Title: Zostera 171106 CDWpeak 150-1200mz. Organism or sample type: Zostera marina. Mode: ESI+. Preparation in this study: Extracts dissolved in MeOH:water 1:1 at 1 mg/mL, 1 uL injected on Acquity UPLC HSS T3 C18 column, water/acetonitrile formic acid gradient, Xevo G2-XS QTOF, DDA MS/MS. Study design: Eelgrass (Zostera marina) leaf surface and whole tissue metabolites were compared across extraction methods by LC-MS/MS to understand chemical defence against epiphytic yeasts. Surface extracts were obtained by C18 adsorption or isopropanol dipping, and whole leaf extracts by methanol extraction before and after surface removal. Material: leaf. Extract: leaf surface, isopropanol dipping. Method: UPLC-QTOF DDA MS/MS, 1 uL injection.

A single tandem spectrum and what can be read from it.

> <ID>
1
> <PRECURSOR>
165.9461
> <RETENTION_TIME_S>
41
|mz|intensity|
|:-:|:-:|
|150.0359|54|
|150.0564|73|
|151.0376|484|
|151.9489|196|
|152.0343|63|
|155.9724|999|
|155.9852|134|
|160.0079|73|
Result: Likely inorganic or metal-containing ion. Confidence 0.80.
